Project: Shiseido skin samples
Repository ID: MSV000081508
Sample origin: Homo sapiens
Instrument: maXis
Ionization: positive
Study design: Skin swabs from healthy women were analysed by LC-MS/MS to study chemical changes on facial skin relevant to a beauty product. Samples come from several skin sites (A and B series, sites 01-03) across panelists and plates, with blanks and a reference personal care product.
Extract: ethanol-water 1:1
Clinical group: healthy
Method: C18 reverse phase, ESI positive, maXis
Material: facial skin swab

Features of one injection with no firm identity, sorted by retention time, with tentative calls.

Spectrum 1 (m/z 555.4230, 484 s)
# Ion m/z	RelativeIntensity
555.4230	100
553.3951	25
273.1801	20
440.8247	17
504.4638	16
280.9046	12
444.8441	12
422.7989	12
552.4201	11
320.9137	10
Best ion formula, uncertain: C30H60NaO7+. Another ion of the same compound would help confirm this.

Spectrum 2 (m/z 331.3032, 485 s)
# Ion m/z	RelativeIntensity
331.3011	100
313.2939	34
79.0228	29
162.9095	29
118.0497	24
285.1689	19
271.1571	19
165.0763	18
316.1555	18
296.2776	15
Mass differences fit H2O to 313.2939. No confident formula. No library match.

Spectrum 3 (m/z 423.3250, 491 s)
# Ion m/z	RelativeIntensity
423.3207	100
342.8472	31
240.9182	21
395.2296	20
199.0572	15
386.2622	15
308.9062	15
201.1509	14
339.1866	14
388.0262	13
Best ion formula, uncertain: C27H44NaO2+. Another ion of the same compound would help confirm this. Some main peaks are unassigned, so the spectrum may be mixed.

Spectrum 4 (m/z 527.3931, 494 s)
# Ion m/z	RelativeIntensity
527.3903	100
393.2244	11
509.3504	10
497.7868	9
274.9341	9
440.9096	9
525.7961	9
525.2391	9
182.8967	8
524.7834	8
The ion is C28H56NaO7+. Another ion of the same compound would help confirm this.

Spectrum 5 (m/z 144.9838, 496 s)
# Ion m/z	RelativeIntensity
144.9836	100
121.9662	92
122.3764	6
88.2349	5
Best ion formula, uncertain: C5H2N2NaS+. This scan alone may not settle the call.

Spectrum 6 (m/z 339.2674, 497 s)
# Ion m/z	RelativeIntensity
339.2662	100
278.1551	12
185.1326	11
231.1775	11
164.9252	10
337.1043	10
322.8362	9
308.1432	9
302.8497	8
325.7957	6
Best ion formula, uncertain: C22H36NaO+. Another ion of the same compound would help confirm this.

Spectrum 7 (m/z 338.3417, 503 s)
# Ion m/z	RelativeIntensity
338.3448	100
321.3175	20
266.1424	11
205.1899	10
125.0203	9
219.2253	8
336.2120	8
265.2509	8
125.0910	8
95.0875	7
The ion is C22H44NO+. This scan alone may not settle the call.

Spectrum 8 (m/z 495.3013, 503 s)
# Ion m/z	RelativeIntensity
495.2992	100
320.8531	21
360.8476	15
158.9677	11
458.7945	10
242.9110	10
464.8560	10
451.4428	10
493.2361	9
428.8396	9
The ion is C29H45NaO3P+. Another ion of the same compound would help confirm this.

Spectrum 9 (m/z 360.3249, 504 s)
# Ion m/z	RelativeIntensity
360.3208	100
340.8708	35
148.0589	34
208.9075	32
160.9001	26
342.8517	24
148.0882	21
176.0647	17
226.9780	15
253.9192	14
The ion is C22H43NNaO+. Another ion of the same compound would help confirm this.

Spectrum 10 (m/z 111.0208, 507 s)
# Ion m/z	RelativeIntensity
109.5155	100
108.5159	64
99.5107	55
Best ion formula, uncertain: C2H8O3P+. This scan alone may not settle the call.

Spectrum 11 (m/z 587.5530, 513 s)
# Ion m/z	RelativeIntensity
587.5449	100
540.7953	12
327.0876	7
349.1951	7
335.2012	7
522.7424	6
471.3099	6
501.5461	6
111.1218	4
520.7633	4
Best ion formula, uncertain: C36H72N2NaO2+. Another ion of the same compound would help confirm this.

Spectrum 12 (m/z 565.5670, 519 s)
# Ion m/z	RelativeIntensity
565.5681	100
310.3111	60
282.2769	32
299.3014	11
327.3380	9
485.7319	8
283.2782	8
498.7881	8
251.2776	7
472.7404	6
Best ion formula, uncertain: C36H73N2O2+. Confidence 0.56.
Annotated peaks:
565.5681: precursor
327.3380: C20H43N2O+
310.3111: C20H40NO+
282.2769: C18H36NO+
Structure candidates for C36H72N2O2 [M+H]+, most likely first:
0.33 N-[2-(hexadecanoylamino)ethyl]octadecanamide, CCCCCCCCCCCCCCCCCC(=O)NCCNC(=O)CCCCCCCCCCCCCCC
0.09 N-[4-(hexadecanoylamino)butyl]hexadecanamide, CCCCCCCCCCCCCCCC(=O)NCCCCNC(=O)CCCCCCCCCCCCCCC
0.58 something else

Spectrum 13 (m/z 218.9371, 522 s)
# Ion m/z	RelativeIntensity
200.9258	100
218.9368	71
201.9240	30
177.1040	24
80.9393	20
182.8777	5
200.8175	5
Mass differences fit H2O to 200.9258. Ranked ion formulas (unconfirmed): C4H6Cl2O4P+ (34% of fragment height). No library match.

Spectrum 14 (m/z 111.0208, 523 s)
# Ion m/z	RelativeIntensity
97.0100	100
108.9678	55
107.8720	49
Best ion formula, uncertain: C2H8O3P+.

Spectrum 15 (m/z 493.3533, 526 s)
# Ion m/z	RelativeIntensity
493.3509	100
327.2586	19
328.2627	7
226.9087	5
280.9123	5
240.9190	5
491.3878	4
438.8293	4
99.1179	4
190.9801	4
Best ion formula, uncertain: C27H50NaO6+. This scan alone may not settle the call.

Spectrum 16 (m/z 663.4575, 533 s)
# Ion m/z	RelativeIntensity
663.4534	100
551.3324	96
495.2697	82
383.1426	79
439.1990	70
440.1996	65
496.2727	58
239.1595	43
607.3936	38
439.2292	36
Likely formula C42H63O4P ([M+H]+, ion C42H64O4P+).

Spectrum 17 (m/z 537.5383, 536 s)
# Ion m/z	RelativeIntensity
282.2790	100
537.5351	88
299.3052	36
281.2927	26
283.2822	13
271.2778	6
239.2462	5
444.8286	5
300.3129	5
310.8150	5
Tentatively N-[2-(hexadecanoylamino)ethyl]hexadecanamide, CCCCCCCCCCCCCCCC(=O)NCCNC(=O)CCCCCCCCCCCCCCC or a related isomer (C34H68N2O2, [M+H]+). Confidence 0.64.
Annotated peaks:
537.5351: precursor
299.3052: C18H39N2O+
282.2790: C18H36NO+
281.2927: C18H37N2+
271.2778: C16H35N2O+
239.2462: C15H31N2+
Structure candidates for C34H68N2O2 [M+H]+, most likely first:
0.64 N-[2-(hexadecanoylamino)ethyl]hexadecanamide, CCCCCCCCCCCCCCCC(=O)NCCNC(=O)CCCCCCCCCCCCCCC
0.36 something else

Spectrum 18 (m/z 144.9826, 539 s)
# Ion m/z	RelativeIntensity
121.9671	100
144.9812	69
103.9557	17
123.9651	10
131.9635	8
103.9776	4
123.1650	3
Likely inorganic or metal-containing ion. Confidence 0.80.

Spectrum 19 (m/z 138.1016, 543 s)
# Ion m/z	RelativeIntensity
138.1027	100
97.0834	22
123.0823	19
Best ion formula, uncertain: C7H12N3+. This scan alone may not settle the call.

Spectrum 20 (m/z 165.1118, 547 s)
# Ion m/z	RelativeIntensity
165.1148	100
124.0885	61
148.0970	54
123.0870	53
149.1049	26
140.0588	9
Best ion formula, uncertain: C8H13N4+. This scan alone may not settle the call.

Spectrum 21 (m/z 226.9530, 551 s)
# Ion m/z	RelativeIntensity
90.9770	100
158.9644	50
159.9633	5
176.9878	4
Probably not a sample metabolite as such: salt cluster ion, C3HO4F3Na3+. This scan alone may not settle the call. Confidence 0.95.

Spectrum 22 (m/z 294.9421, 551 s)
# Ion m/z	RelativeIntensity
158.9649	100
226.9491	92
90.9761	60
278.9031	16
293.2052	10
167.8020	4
Probably not a sample metabolite as such: salt cluster ion, C4O4F6Na3+. Confidence 0.97.

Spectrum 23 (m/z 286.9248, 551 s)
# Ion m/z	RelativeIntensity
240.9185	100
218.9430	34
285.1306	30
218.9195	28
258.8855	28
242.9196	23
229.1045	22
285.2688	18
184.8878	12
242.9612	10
Likely inorganic or metal-containing ion. This scan alone may not settle the call. Confidence 0.76.

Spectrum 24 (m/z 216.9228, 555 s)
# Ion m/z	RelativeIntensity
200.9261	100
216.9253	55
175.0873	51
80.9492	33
Best ion formula, uncertain: C5H4Cl3O3+.

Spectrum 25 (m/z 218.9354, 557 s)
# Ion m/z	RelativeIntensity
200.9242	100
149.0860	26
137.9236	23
Likely inorganic or metal-containing ion. This scan alone may not settle the call. Confidence 0.78.

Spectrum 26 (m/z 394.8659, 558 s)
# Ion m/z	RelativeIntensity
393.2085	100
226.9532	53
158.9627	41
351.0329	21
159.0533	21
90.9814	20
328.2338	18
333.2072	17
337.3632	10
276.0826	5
Probably not a sample metabolite as such: salt cluster ion, C3H7O8Cl2Na5K+. This scan alone may not settle the call. Confidence 0.94.

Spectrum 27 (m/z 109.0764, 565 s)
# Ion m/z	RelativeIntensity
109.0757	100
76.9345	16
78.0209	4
Best ion formula, uncertain: C6H9N2+. May be an in-source fragment.

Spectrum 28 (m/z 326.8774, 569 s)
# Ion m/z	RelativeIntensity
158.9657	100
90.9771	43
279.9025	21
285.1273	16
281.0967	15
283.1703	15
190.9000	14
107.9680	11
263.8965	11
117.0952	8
Likely inorganic or metal-containing ion. This scan alone may not settle the call. Confidence 0.73.

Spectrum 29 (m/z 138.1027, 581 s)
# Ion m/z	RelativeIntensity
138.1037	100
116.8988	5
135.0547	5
Best ion formula, uncertain: C7H12N3+. This scan alone may not settle the call.

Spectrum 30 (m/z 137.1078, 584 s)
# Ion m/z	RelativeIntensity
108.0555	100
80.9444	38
The ion is C8H13N2+. This scan alone may not settle the call.

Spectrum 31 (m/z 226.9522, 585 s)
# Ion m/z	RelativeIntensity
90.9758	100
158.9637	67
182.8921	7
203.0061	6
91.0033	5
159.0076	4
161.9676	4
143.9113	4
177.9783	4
Likely inorganic or metal-containing ion. Confidence 0.80.

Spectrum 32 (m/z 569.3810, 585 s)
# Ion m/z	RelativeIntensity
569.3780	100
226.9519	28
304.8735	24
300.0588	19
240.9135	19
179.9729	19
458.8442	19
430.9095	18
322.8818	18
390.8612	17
Best ion formula, uncertain: C33H54NaO6+. Another ion of the same compound would help confirm this. Some main peaks are unassigned, so the spectrum may be mixed.

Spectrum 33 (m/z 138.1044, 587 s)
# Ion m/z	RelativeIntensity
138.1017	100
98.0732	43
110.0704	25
Likely formula C7H11N3 ([M+H]+, ion C7H12N3+). This scan alone may not settle the call. Confidence 0.82.
Annotated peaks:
138.1017: precursor
110.0704: C5H8N3+ (loss of C2H4)
98.0732: C4H8N3+ (loss of C3H4)

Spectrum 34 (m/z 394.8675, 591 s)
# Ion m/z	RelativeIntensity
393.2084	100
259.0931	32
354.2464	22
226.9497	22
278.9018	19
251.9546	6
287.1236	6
Probably not a sample metabolite as such: salt cluster ion, C3H7O8Cl2Na5K+. This scan alone may not settle the call. Confidence 0.89.
